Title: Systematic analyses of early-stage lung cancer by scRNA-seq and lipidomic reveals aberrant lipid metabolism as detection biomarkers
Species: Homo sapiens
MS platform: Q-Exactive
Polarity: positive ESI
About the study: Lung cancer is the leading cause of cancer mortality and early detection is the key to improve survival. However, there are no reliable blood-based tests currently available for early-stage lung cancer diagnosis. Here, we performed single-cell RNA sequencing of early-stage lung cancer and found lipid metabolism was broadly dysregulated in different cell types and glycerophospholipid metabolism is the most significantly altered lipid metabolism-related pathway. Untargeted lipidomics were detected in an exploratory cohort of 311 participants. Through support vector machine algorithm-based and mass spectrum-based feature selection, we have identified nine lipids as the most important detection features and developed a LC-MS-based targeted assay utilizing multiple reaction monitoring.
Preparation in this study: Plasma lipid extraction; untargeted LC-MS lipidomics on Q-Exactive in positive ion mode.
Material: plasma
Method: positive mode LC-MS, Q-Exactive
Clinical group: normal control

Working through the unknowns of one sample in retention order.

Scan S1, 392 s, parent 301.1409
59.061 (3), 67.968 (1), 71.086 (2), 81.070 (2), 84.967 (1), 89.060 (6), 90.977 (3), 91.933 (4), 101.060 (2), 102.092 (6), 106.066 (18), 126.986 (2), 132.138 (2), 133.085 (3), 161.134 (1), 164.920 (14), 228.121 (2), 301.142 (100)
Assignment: Low-mass fragments fit 161.134 C12H17+, 132.138 C7H18NO+, 106.066 C7H8N+, 89.060 C4H9O2+, 81.070 C6H9+, 71.086 C5H11+, 59.061 C2H7N2+.

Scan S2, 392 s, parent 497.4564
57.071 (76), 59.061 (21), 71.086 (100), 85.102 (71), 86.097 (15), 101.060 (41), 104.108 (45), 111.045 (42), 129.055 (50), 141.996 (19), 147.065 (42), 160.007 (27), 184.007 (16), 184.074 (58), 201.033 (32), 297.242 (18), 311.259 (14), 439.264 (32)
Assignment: Low-mass fragments fit 104.108 C5H14NO+, 86.097 C5H12N+, 85.102 C6H13+, 71.086 C5H11+, 59.061 C2H7N2+, 57.071 C4H9+.

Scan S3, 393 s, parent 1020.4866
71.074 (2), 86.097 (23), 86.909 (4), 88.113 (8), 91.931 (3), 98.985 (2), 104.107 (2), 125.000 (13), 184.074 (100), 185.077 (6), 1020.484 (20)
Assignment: Low-mass fragments fit 88.113 C5H14N+, 86.097 C5H12N+.

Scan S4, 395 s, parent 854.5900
60.082 (4), 86.097 (20, C5H12N+), 104.107 (3), 125.000 (11), 184.074 (100), 185.077 (4), 671.523 (2), 804.551 (3), 836.569 (4), 854.580 (4)
Assignment: Tentative composition C45H86NNaO10P+. Another ion of the same compound would help confirm this.

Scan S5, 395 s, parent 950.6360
86.097 (4), 125.000 (2), 161.096 (2), 184.074 (22), 188.083 (3), 203.107 (16, C13H15O2+), 219.174 (3), 259.169 (100, C17H23O2+), 260.173 (10)
Assignment: Tentative composition C56H88NO11+.

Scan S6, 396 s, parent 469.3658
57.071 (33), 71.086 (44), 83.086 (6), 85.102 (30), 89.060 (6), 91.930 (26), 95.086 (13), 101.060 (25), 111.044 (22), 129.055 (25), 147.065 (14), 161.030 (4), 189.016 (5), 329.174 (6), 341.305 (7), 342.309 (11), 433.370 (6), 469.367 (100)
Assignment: Low-mass fragments fit 95.086 C7H11+, 89.060 C4H9O2+, 85.102 C6H13+, 83.086 C6H11+, 71.086 C5H11+, 57.071 C4H9+. Tentative formulas, best first: C31H49O3+, score 0.21.

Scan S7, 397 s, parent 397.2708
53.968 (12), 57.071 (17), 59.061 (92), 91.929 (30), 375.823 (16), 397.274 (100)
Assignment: Ion formula C21H42KO4+; adduct and structure open. Another ion of the same compound would help confirm this. Much of the strong signal is not assigned to this ion.

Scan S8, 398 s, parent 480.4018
57.071 (4, C4H9+), 69.070 (2), 71.086 (2), 81.071 (2), 85.102 (3), 88.113 (5, C5H14N+), 91.929 (3), 98.097 (15, C6H12N+), 116.107 (6, C6H14NO+), 156.138 (19, C9H18NO+), 174.149 (81, C9H20NO2+), 175.153 (2), 214.989 (4), 341.306 (12, C21H41O3+), 480.403 (100, C27H55NNaO4+ (precursor))
Assignment: Likely formula C27H55NO4 ([M+Na]+, ion C27H55NNaO4+).

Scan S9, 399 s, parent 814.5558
81.070 (6, C6H9+), 86.097 (38, C5H12N+), 91.928 (4), 95.086 (5, C7H11+), 146.982 (12, C2H5NaO4P+), 184.074 (14), 190.945 (19), 323.225 (18), 341.237 (62), 341.306 (4, C21H41O3+), 359.247 (20), 457.211 (7), 457.283 (40), 631.491 (100), 632.494 (30), 755.479 (21), 756.488 (6), 814.560 (51, C42H82NNaO10P+ (precursor))
Assignment: A weak lead: PC 34:1;O2, C42H82NO10P, [M+Na]+.

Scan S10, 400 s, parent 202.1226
84.912 (1), 91.929 (1), 100.895 (2), 118.905 (1), 119.919 (1), 141.921 (6), 142.923 (1), 145.088 (1), 159.931 (3), 173.084 (1), 174.091 (37, C11H12NO+ (C2H4 lost)), 175.095 (3), 202.123 (100, C13H16NO+ (precursor))
Assignment: Tentatively 6-ethoxy-2,4-dimethylquinoline, CCOc1ccc2nc(C)cc(C)c2c1 (C13H15NO, [M+H]+). A better scan would help confirm this.
Chance of each structure for C13H15NO [M+H]+: 0.62 6-ethoxy-2,4-dimethylquinoline, CCOc1ccc2nc(C)cc(C)c2c1 | 0.38 not listed

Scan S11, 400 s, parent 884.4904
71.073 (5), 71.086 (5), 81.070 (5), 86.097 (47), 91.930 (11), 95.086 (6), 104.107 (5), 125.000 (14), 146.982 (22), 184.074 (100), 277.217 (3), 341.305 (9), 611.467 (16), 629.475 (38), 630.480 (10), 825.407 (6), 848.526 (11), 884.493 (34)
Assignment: Low-mass fragments fit 95.086 C7H11+, 86.097 C5H12N+, 71.086 C5H11+.

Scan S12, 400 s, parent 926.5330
71.074 (3), 86.097 (31, C5H12N+), 91.931 (4), 104.107 (5, C5H14NO+), 125.000 (11), 146.982 (5), 184.074 (100), 185.077 (4), 341.236 (4), 669.507 (13), 670.512 (8), 890.546 (2), 926.532 (20, C50H82KNO10P+ (precursor))
Assignment: Tentative composition C50H82KNO10P+.

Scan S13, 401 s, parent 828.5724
67.055 (6, C5H7+), 69.071 (4), 71.074 (6), 71.086 (8, C5H11+), 81.071 (8, C6H9+), 83.086 (5, C6H11+), 86.097 (43, C5H12N+), 91.934 (3), 95.086 (7, C7H11+), 109.102 (3), 146.982 (25, C2H5NaO4P+), 184.073 (22), 341.304 (9, C21H41O3+), 645.506 (100), 646.510 (26), 769.500 (25, C40H75NaO10P+ (C3H9N lost)), 770.503 (6), 828.575 (64, C43H84NNaO10P+ (precursor))
Assignment: A weak lead: PC 35:1;O2, C43H84NO10P, [M+Na]+.

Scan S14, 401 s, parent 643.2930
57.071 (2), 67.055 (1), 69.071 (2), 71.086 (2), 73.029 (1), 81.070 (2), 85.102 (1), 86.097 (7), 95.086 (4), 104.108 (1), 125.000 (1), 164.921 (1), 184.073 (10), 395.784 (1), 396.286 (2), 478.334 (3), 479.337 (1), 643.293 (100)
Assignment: Low-mass fragments fit 104.108 C5H14NO+, 95.086 C7H11+, 86.097 C5H12N+, 85.102 C6H13+, 81.070 C6H9+, 73.029 C3H5O2+, 71.086 C5H11+, 69.071 C5H9+, 67.055 C5H7+, 57.071 C4H9+.

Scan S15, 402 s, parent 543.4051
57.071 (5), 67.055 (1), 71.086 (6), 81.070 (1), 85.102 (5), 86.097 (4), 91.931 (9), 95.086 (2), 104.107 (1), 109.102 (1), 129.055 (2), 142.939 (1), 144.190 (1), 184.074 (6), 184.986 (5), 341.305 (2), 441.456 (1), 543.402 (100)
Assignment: Low-mass fragments fit 109.102 C8H13+, 104.107 C5H14NO+, 95.086 C7H11+, 86.097 C5H12N+, 85.102 C6H13+, 81.070 C6H9+, 71.086 C5H11+, 67.055 C5H7+, 57.071 C4H9+.
